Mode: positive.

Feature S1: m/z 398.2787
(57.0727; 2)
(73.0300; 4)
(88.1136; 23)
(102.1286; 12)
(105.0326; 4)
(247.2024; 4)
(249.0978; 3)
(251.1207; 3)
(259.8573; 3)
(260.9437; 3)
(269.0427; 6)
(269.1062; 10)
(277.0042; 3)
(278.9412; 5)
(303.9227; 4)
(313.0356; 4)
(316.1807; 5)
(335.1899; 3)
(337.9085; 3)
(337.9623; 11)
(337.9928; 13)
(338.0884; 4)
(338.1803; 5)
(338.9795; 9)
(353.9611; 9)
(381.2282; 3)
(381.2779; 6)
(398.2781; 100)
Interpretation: Ion formula probably C24H36N3O2+. Retention time: 13.6 min.

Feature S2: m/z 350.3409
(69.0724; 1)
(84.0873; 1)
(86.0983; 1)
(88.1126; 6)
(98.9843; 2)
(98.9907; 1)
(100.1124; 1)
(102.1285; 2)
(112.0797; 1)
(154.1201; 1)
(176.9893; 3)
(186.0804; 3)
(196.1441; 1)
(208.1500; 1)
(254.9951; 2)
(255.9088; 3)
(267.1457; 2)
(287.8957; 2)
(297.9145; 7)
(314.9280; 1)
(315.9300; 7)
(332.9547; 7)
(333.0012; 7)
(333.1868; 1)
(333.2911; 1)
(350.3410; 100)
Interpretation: Ion formula probably C23H44NO+. This spectrum alone may not be enough to confirm it. Retention time: 14.2 min.

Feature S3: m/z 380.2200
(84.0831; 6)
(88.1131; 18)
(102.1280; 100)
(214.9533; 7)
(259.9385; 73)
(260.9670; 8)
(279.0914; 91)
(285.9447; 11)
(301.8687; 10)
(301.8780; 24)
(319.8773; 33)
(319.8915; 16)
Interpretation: By mass alone: 102.1280 C6H16N+, 88.1131 C5H14N+. Retention time: 15.4 min.

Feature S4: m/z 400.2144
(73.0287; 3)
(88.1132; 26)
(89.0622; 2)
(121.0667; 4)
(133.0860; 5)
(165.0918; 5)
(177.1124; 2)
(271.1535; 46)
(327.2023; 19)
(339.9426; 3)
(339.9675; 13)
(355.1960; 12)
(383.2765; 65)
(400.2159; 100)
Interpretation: Precursor loses CH3NO to 355.1960. By mass alone: 88.1132 C5H14N+, 73.0287 C3H5O2+. Retention time: 15.9 min.

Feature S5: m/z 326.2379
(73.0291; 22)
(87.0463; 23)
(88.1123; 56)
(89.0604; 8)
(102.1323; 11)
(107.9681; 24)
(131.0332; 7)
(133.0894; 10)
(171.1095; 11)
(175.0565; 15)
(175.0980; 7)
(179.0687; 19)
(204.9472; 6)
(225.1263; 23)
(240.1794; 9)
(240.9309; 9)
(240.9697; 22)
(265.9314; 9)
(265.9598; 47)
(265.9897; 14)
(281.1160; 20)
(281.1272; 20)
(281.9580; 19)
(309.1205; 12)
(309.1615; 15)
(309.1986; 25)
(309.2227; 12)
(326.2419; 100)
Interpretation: By mass alone: 89.0604 C4H9O2+, 88.1123 C5H14N+, 73.0291 C3H5O2+. Retention time: 16.1 min.

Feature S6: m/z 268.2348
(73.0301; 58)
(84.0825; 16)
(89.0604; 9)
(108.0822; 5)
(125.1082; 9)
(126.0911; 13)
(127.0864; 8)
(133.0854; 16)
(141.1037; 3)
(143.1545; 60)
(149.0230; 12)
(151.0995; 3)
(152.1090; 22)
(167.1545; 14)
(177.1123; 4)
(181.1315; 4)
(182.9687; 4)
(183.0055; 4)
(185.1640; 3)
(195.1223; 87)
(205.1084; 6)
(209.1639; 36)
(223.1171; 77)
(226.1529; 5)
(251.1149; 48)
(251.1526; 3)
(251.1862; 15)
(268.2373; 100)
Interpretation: By mass alone: 143.1545 C8H19N2+. Retention time: 16.5 min.

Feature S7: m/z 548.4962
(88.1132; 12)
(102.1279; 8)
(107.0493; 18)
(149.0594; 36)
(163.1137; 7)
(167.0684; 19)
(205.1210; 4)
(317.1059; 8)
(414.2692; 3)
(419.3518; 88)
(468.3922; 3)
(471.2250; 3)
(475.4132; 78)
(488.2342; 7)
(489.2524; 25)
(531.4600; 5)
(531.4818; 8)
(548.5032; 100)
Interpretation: By mass alone: 102.1279 C6H16N+, 88.1132 C5H14N+. Retention time: 16.5 min.

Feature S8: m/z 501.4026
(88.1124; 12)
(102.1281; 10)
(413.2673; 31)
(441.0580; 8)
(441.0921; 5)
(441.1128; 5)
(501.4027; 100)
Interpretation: By mass alone: 102.1281 C6H16N+, 88.1124 C5H14N+. Retention time: 16.7 min.

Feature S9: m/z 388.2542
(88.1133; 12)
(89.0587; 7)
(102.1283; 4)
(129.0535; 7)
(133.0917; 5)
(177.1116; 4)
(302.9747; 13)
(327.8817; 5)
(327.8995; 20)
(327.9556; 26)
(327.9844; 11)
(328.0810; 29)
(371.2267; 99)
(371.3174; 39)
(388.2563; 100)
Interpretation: Ion formula probably C16H38NO9+. This spectrum alone may not be enough to confirm it. Retention time: 17.6 min.

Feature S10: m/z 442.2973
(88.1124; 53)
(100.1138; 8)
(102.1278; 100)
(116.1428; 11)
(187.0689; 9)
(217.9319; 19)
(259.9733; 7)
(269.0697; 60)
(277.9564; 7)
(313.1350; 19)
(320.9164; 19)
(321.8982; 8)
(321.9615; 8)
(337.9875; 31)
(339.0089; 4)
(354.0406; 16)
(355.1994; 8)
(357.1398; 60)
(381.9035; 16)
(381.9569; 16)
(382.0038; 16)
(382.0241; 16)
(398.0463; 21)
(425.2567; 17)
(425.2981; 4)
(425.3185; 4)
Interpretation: By mass alone: 116.1428 C7H18N+, 102.1278 C6H16N+, 88.1124 C5H14N+. Retention time: 17.6 min.

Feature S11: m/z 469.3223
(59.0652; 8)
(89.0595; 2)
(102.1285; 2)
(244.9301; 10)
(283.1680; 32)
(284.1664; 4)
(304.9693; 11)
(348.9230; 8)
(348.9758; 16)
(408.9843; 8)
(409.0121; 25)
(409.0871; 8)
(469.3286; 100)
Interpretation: By mass alone: 102.1285 C6H16N+, 89.0595 C4H9O2+. Retention time: 17.7 min.

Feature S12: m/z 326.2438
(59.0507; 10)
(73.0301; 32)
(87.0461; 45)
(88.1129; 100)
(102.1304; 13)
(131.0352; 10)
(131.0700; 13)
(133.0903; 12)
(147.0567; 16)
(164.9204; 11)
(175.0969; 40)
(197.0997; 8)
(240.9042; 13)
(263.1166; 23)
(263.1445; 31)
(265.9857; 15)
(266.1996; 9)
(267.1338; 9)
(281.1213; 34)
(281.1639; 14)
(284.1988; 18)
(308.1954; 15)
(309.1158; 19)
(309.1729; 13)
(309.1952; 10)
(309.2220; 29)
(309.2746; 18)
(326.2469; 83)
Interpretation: Precursor loses C3H6 to 284.1988. By mass alone: 88.1129 C5H14N+. Retention time: 17.9 min.

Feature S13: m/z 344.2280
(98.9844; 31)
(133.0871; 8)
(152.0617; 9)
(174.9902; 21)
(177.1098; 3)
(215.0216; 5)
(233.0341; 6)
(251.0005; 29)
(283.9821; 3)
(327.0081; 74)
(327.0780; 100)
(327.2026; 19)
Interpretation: Ion formula probably C14H34NO8+. This spectrum alone may not be enough to confirm it. Some main peaks are unassigned, so the spectrum may be mixed. Retention time: 18.1 min.

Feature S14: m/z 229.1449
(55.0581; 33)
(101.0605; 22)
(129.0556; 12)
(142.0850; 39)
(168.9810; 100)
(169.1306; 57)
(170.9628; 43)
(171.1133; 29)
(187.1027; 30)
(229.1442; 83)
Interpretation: By mass alone: 129.0556 C6H9O3+, 101.0605 C5H9O2+. Retention time: 18.3 min.

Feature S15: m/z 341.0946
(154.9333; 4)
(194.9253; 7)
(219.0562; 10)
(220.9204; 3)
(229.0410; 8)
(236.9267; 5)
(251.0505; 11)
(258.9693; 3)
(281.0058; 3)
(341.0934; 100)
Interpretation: Candidate ion formulas, none certain: C19H18O4P+ (score 0.15, explains 44%). Retention time: 18.3 min.

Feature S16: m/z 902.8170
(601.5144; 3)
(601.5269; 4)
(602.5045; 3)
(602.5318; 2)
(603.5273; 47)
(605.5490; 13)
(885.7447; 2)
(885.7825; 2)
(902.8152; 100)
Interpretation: Ion formula C57H108NO6+; adduct and structure open. Retention time: 18.3 min.

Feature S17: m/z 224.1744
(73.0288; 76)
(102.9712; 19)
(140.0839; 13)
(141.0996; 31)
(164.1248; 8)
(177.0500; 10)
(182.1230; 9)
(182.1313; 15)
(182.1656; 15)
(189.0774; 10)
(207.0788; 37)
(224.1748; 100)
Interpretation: Precursor loses C2H2O to 182.1656. Retention time: 18.4 min.

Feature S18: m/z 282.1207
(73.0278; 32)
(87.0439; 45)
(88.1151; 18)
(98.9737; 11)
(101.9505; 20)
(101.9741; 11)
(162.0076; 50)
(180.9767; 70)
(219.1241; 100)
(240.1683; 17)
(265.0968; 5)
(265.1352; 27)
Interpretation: By mass alone: 87.0439 C4H7O2+, 73.0278 C3H5O2+. Retention time: 19.0 min.

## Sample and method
Organism: Homo sapiens
Study design: Study of how chronic exercise training and an acute exercise session affect metabolic risk factors and adipose tissue in overweight adults. Adipose tissue was sampled before and one hour after a 1 h exercise session. Pooled plasma, lipid standards and experiment pools serve as controls.
Treatment: one hour after acute exercise
Method: QTOF positive mode
Material: subcutaneous adipose tissue
Dataset: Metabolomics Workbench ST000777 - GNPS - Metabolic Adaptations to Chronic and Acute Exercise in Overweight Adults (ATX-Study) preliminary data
